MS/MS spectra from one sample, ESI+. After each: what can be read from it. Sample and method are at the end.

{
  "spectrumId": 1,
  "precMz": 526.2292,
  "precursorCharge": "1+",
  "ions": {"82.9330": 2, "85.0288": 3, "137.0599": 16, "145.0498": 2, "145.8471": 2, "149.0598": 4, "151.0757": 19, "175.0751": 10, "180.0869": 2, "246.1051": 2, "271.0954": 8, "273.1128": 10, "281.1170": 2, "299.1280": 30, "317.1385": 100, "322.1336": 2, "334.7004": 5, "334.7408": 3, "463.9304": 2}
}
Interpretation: Tentatively 4,7'-Epoxy-3'-methoxy-4',5,9,9'-lignanetetrol 9'-glucoside, COc1cc(C2Oc3c(O)cc(CCCO)cc3C2COC2OC(CO)C(O)C(O)C2O)ccc1O or a related isomer (C25H32O11, [M+NH4]+). Class: 2-arylbenzofuran flavonoids. Confidence 0.52. Retention 3.1 min.
Peak formulas, by exact mass: m/z 317.1385 C18H21O5+ | m/z 299.1280 C18H19O4+ | m/z 273.1128 C16H17O4+ | m/z 271.0954 C16H15O4+ | m/z 175.0751 C11H11O2+ | m/z 151.0757 C9H11O2+ | m/z 137.0599 C8H9O2+
Chance of each structure for C25H32O11 [M+NH4]+: 4,7'-Epoxy-3'-methoxy-4',5,9,9'-lignanetetrol 9'-glucoside, COc1cc(C2Oc3c(O)cc(CCCO)cc3C2COC2OC(CO)C(O)C(O)C2O)ccc1O (28%) | Massonianoside D, COc1cc(C2Oc3c(O)cc(CCCO)cc3C2CO)ccc1OC1OC(CO)C(O)C(O)C1O (4%) | other (68%)

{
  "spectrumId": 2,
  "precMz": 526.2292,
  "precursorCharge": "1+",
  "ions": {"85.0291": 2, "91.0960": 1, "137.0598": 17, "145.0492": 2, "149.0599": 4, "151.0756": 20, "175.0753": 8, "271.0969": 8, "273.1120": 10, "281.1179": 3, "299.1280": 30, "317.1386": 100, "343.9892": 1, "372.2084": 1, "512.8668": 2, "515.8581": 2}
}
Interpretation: Tentatively 4,7'-Epoxy-3'-methoxy-4',5,9,9'-lignanetetrol 9'-glucoside, COc1cc(C2Oc3c(O)cc(CCCO)cc3C2COC2OC(CO)C(O)C(O)C2O)ccc1O or a related isomer (C25H32O11, [M+NH4]+). Class: 2-arylbenzofuran flavonoids. Confidence 0.52. Retention 3.1 min.
Peak formulas, by exact mass: m/z 317.1386 C18H21O5+ | m/z 299.1280 C18H19O4+ | m/z 273.1120 C16H17O4+ | m/z 271.0969 C16H15O4+ | m/z 175.0753 C11H11O2+ | m/z 151.0756 C9H11O2+ | m/z 149.0599 C9H9O2+ | m/z 137.0598 C8H9O2+
Chance of each structure for C25H32O11 [M+NH4]+: 4,7'-Epoxy-3'-methoxy-4',5,9,9'-lignanetetrol 9'-glucoside, COc1cc(C2Oc3c(O)cc(CCCO)cc3C2COC2OC(CO)C(O)C(O)C2O)ccc1O (28%) | Massonianoside D, COc1cc(C2Oc3c(O)cc(CCCO)cc3C2CO)ccc1OC1OC(CO)C(O)C(O)C1O (4%) | other (68%)

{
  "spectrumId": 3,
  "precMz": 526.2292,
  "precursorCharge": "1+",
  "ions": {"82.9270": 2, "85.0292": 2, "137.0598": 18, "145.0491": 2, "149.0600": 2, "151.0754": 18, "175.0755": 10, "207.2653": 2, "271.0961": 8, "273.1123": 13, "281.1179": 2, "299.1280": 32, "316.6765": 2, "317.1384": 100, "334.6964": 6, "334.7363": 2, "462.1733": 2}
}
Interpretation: Tentatively 4,7'-Epoxy-3'-methoxy-4',5,9,9'-lignanetetrol 9'-glucoside, COc1cc(C2Oc3c(O)cc(CCCO)cc3C2COC2OC(CO)C(O)C(O)C2O)ccc1O or a related isomer (C25H32O11, [M+NH4]+). Class: 2-arylbenzofuran flavonoids. Confidence 0.52. Retention 3.1 min.
Peak formulas, by exact mass: m/z 317.1384 C18H21O5+ | m/z 299.1280 C18H19O4+ | m/z 273.1123 C16H17O4+ | m/z 271.0961 C16H15O4+ | m/z 175.0755 C11H11O2+ | m/z 151.0754 C9H11O2+ | m/z 137.0598 C8H9O2+
Chance of each structure for C25H32O11 [M+NH4]+: 4,7'-Epoxy-3'-methoxy-4',5,9,9'-lignanetetrol 9'-glucoside, COc1cc(C2Oc3c(O)cc(CCCO)cc3C2COC2OC(CO)C(O)C(O)C2O)ccc1O (28%) | Massonianoside D, COc1cc(C2Oc3c(O)cc(CCCO)cc3C2CO)ccc1OC1OC(CO)C(O)C(O)C1O (4%) | other (68%)

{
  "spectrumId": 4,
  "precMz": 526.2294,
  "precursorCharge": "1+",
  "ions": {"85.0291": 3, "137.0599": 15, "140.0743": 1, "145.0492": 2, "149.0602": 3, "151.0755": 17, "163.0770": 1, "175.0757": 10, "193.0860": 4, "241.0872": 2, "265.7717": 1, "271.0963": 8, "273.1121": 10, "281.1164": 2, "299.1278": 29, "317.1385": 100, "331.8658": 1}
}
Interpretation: Tentatively 4,7'-Epoxy-3'-methoxy-4',5,9,9'-lignanetetrol 9'-glucoside, COc1cc(C2Oc3c(O)cc(CCCO)cc3C2COC2OC(CO)C(O)C(O)C2O)ccc1O or a related isomer (C25H32O11, [M+NH4]+). Class: 2-arylbenzofuran flavonoids. Confidence 0.52. Retention 3.1 min.
Peak formulas, by exact mass: m/z 317.1385 C18H21O5+ | m/z 299.1278 C18H19O4+ | m/z 273.1121 C16H17O4+ | m/z 271.0963 C16H15O4+ | m/z 175.0757 C11H11O2+ | m/z 151.0755 C9H11O2+ | m/z 137.0599 C8H9O2+
Chance of each structure for C25H32O11 [M+NH4]+: 4,7'-Epoxy-3'-methoxy-4',5,9,9'-lignanetetrol 9'-glucoside, COc1cc(C2Oc3c(O)cc(CCCO)cc3C2COC2OC(CO)C(O)C(O)C2O)ccc1O (28%) | Massonianoside D, COc1cc(C2Oc3c(O)cc(CCCO)cc3C2CO)ccc1OC1OC(CO)C(O)C(O)C1O (4%) | other (68%)

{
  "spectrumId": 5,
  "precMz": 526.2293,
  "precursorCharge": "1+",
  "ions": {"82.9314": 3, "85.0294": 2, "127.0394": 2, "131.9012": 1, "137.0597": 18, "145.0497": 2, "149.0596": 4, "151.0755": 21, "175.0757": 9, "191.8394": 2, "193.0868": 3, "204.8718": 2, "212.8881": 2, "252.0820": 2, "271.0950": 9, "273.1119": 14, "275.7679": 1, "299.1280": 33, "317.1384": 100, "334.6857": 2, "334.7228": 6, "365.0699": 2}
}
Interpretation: Tentatively 4,7'-Epoxy-3'-methoxy-4',5,9,9'-lignanetetrol 9'-glucoside, COc1cc(C2Oc3c(O)cc(CCCO)cc3C2COC2OC(CO)C(O)C(O)C2O)ccc1O or a related isomer (C25H32O11, [M+NH4]+). Class: 2-arylbenzofuran flavonoids. Confidence 0.52. Retention 3.1 min.
Peak formulas, by exact mass: m/z 317.1384 C18H21O5+ | m/z 299.1280 C18H19O4+ | m/z 273.1119 C16H17O4+ | m/z 175.0757 C11H11O2+ | m/z 151.0755 C9H11O2+ | m/z 137.0597 C8H9O2+
Chance of each structure for C25H32O11 [M+NH4]+: 4,7'-Epoxy-3'-methoxy-4',5,9,9'-lignanetetrol 9'-glucoside, COc1cc(C2Oc3c(O)cc(CCCO)cc3C2COC2OC(CO)C(O)C(O)C2O)ccc1O (28%) | Massonianoside D, COc1cc(C2Oc3c(O)cc(CCCO)cc3C2CO)ccc1OC1OC(CO)C(O)C(O)C1O (4%) | other (68%)

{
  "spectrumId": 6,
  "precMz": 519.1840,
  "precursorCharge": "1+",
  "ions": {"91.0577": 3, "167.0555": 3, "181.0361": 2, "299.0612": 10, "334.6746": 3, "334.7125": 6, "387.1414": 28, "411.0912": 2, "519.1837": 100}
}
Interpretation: Ion formula probably C24H32NaO11+. This scan alone may not settle the call. Confidence 0.78. Retention 3.2 min.
Peak formulas, by exact mass: m/z 519.1837 C24H32NaO11+ precursor | m/z 387.1414 C19H24NaO7+ | m/z 299.0612 C9H15O11+ | m/z 167.0555 C5H11O6+

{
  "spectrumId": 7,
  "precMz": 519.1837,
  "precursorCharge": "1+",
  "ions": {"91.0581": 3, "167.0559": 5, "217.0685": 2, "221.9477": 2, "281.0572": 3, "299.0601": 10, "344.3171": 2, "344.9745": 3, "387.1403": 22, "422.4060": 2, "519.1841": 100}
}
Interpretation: Ion formula probably C24H32NaO11+. This scan alone may not settle the call. Confidence 0.78. Retention 3.1 min.
Peak formulas, by exact mass: m/z 519.1841 C24H32NaO11+ precursor | m/z 387.1403 C19H24NaO7+ | m/z 217.0685 C7H14NaO6+ | m/z 167.0559 C5H11O6+

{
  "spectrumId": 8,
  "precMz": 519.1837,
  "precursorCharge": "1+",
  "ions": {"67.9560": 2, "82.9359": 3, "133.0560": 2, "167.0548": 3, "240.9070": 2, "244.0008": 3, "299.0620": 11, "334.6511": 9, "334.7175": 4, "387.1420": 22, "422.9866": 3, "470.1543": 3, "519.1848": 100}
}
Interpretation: Ion formula probably C24H32NaO11+. Confidence 0.80. Retention 3.1 min.
Peak formulas, by exact mass: m/z 519.1848 C24H32NaO11+ precursor | m/z 387.1420 C19H24NaO7+ | m/z 299.0620 C9H15O11+ | m/z 167.0548 C5H11O6+

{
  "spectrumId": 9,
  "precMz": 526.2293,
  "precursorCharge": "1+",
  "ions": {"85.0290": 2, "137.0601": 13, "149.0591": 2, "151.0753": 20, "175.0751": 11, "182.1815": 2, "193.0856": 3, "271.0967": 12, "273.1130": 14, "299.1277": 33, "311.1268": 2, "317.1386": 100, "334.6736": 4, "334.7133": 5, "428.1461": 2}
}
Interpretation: Tentatively 4,7'-Epoxy-3'-methoxy-4',5,9,9'-lignanetetrol 9'-glucoside, COc1cc(C2Oc3c(O)cc(CCCO)cc3C2COC2OC(CO)C(O)C(O)C2O)ccc1O or a related isomer (C25H32O11, [M+NH4]+). Class: 2-arylbenzofuran flavonoids. Confidence 0.52. Retention 3.1 min.
Peak formulas, by exact mass: m/z 317.1386 C18H21O5+ | m/z 299.1277 C18H19O4+ | m/z 273.1130 C16H17O4+ | m/z 271.0967 C16H15O4+ | m/z 175.0751 C11H11O2+ | m/z 151.0753 C9H11O2+ | m/z 137.0601 C8H9O2+
Chance of each structure for C25H32O11 [M+NH4]+: 4,7'-Epoxy-3'-methoxy-4',5,9,9'-lignanetetrol 9'-glucoside, COc1cc(C2Oc3c(O)cc(CCCO)cc3C2COC2OC(CO)C(O)C(O)C2O)ccc1O (28%) | Massonianoside D, COc1cc(C2Oc3c(O)cc(CCCO)cc3C2CO)ccc1OC1OC(CO)C(O)C(O)C1O (4%) | other (68%)

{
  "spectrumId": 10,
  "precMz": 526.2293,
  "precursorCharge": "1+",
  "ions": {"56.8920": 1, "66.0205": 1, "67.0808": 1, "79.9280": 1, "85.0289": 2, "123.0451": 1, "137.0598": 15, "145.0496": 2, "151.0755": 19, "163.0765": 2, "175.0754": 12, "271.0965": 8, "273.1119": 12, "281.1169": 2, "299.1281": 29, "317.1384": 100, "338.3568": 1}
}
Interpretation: Tentatively 4,7'-Epoxy-3'-methoxy-4',5,9,9'-lignanetetrol 9'-glucoside, COc1cc(C2Oc3c(O)cc(CCCO)cc3C2COC2OC(CO)C(O)C(O)C2O)ccc1O or a related isomer (C25H32O11, [M+NH4]+). Class: 2-arylbenzofuran flavonoids. Confidence 0.52. Retention 3.1 min.
Peak formulas, by exact mass: m/z 317.1384 C18H21O5+ | m/z 299.1281 C18H19O4+ | m/z 273.1119 C16H17O4+ | m/z 271.0965 C16H15O4+ | m/z 175.0754 C11H11O2+ | m/z 151.0755 C9H11O2+ | m/z 137.0598 C8H9O2+
Chance of each structure for C25H32O11 [M+NH4]+: 4,7'-Epoxy-3'-methoxy-4',5,9,9'-lignanetetrol 9'-glucoside, COc1cc(C2Oc3c(O)cc(CCCO)cc3C2COC2OC(CO)C(O)C(O)C2O)ccc1O (28%) | Massonianoside D, COc1cc(C2Oc3c(O)cc(CCCO)cc3C2CO)ccc1OC1OC(CO)C(O)C(O)C1O (4%) | other (68%)

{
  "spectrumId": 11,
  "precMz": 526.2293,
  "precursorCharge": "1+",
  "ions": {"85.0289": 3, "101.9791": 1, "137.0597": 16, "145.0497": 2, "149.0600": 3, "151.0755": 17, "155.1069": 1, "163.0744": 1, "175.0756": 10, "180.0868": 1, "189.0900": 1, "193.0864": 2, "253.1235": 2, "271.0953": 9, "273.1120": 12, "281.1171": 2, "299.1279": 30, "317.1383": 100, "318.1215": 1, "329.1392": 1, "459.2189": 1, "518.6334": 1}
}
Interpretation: Tentatively 4,7'-Epoxy-3'-methoxy-4',5,9,9'-lignanetetrol 9'-glucoside, COc1cc(C2Oc3c(O)cc(CCCO)cc3C2COC2OC(CO)C(O)C(O)C2O)ccc1O or a related isomer (C25H32O11, [M+NH4]+). Class: 2-arylbenzofuran flavonoids. Confidence 0.52. Retention 3.1 min.
Peak formulas, by exact mass: m/z 317.1383 C18H21O5+ | m/z 299.1279 C18H19O4+ | m/z 273.1120 C16H17O4+ | m/z 271.0953 C16H15O4+ | m/z 175.0756 C11H11O2+ | m/z 151.0755 C9H11O2+ | m/z 137.0597 C8H9O2+
Chance of each structure for C25H32O11 [M+NH4]+: 4,7'-Epoxy-3'-methoxy-4',5,9,9'-lignanetetrol 9'-glucoside, COc1cc(C2Oc3c(O)cc(CCCO)cc3C2COC2OC(CO)C(O)C(O)C2O)ccc1O (28%) | Massonianoside D, COc1cc(C2Oc3c(O)cc(CCCO)cc3C2CO)ccc1OC1OC(CO)C(O)C(O)C1O (4%) | other (68%)

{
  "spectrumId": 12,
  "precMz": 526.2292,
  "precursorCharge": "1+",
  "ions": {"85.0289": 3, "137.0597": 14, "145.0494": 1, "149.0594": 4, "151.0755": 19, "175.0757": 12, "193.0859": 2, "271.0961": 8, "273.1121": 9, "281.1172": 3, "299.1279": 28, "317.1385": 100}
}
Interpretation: Tentatively 4,7'-Epoxy-3'-methoxy-4',5,9,9'-lignanetetrol 9'-glucoside, COc1cc(C2Oc3c(O)cc(CCCO)cc3C2COC2OC(CO)C(O)C(O)C2O)ccc1O or a related isomer (C25H32O11, [M+NH4]+). Class: 2-arylbenzofuran flavonoids. Confidence 0.52. Retention 3.2 min.
Peak formulas, by exact mass: m/z 317.1385 C18H21O5+ | m/z 299.1279 C18H19O4+ | m/z 273.1121 C16H17O4+ | m/z 271.0961 C16H15O4+ | m/z 175.0757 C11H11O2+ | m/z 151.0755 C9H11O2+ | m/z 137.0597 C8H9O2+
Chance of each structure for C25H32O11 [M+NH4]+: 4,7'-Epoxy-3'-methoxy-4',5,9,9'-lignanetetrol 9'-glucoside, COc1cc(C2Oc3c(O)cc(CCCO)cc3C2COC2OC(CO)C(O)C(O)C2O)ccc1O (28%) | Massonianoside D, COc1cc(C2Oc3c(O)cc(CCCO)cc3C2CO)ccc1OC1OC(CO)C(O)C(O)C1O (4%) | other (68%)

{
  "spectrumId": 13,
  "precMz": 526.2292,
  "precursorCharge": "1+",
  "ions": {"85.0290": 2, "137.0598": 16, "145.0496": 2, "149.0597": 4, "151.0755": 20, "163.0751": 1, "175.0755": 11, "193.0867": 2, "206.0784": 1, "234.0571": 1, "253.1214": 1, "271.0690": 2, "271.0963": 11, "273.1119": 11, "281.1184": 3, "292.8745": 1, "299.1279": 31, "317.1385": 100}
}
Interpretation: Tentatively 4,7'-Epoxy-3'-methoxy-4',5,9,9'-lignanetetrol 9'-glucoside, COc1cc(C2Oc3c(O)cc(CCCO)cc3C2COC2OC(CO)C(O)C(O)C2O)ccc1O or a related isomer (C25H32O11, [M+NH4]+). Class: 2-arylbenzofuran flavonoids. Confidence 0.52. Retention 3.2 min.
Peak formulas, by exact mass: m/z 317.1385 C18H21O5+ | m/z 299.1279 C18H19O4+ | m/z 273.1119 C16H17O4+ | m/z 271.0963 C16H15O4+ | m/z 175.0755 C11H11O2+ | m/z 151.0755 C9H11O2+ | m/z 149.0597 C9H9O2+ | m/z 137.0598 C8H9O2+
Chance of each structure for C25H32O11 [M+NH4]+: 4,7'-Epoxy-3'-methoxy-4',5,9,9'-lignanetetrol 9'-glucoside, COc1cc(C2Oc3c(O)cc(CCCO)cc3C2COC2OC(CO)C(O)C(O)C2O)ccc1O (28%) | Massonianoside D, COc1cc(C2Oc3c(O)cc(CCCO)cc3C2CO)ccc1OC1OC(CO)C(O)C(O)C1O (4%) | other (68%)

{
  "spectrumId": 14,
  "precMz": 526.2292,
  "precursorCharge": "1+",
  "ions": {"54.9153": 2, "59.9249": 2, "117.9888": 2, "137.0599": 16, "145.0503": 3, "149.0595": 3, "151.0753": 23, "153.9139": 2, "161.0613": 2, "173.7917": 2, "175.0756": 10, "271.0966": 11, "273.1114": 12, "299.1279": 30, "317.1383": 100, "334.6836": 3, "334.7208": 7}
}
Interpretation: Tentatively 4,7'-Epoxy-3'-methoxy-4',5,9,9'-lignanetetrol 9'-glucoside, COc1cc(C2Oc3c(O)cc(CCCO)cc3C2COC2OC(CO)C(O)C(O)C2O)ccc1O or a related isomer (C25H32O11, [M+NH4]+). Class: 2-arylbenzofuran flavonoids. Confidence 0.52. Retention 3.0 min.
Peak formulas, by exact mass: m/z 317.1383 C18H21O5+ | m/z 299.1279 C18H19O4+ | m/z 273.1114 C16H17O4+ | m/z 271.0966 C16H15O4+ | m/z 175.0756 C11H11O2+ | m/z 151.0753 C9H11O2+ | m/z 137.0599 C8H9O2+
Chance of each structure for C25H32O11 [M+NH4]+: 4,7'-Epoxy-3'-methoxy-4',5,9,9'-lignanetetrol 9'-glucoside, COc1cc(C2Oc3c(O)cc(CCCO)cc3C2COC2OC(CO)C(O)C(O)C2O)ccc1O (28%) | Massonianoside D, COc1cc(C2Oc3c(O)cc(CCCO)cc3C2CO)ccc1OC1OC(CO)C(O)C(O)C1O (4%) | other (68%)

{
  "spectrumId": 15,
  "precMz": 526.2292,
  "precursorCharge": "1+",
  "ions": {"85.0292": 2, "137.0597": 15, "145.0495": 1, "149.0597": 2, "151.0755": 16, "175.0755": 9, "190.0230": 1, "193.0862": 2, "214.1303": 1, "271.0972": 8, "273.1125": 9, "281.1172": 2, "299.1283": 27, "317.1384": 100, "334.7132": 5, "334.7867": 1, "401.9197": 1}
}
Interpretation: Tentatively 4,7'-Epoxy-3'-methoxy-4',5,9,9'-lignanetetrol 9'-glucoside, COc1cc(C2Oc3c(O)cc(CCCO)cc3C2COC2OC(CO)C(O)C(O)C2O)ccc1O or a related isomer (C25H32O11, [M+NH4]+). Class: 2-arylbenzofuran flavonoids. Confidence 0.52. Retention 3.1 min.
Peak formulas, by exact mass: m/z 317.1384 C18H21O5+ | m/z 299.1283 C18H19O4+ | m/z 273.1125 C16H17O4+ | m/z 271.0972 C16H15O4+ | m/z 175.0755 C11H11O2+ | m/z 151.0755 C9H11O2+ | m/z 137.0597 C8H9O2+
Chance of each structure for C25H32O11 [M+NH4]+: 4,7'-Epoxy-3'-methoxy-4',5,9,9'-lignanetetrol 9'-glucoside, COc1cc(C2Oc3c(O)cc(CCCO)cc3C2COC2OC(CO)C(O)C(O)C2O)ccc1O (28%) | Massonianoside D, COc1cc(C2Oc3c(O)cc(CCCO)cc3C2CO)ccc1OC1OC(CO)C(O)C(O)C1O (4%) | other (68%)

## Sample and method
Sample origin: Pinus banksiana
Mass spectrometer: Orbitrap Fusion
Material: leaf
Setting: botanical garden, adult live plants
Study: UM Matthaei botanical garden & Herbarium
Keywords: Plant peptides
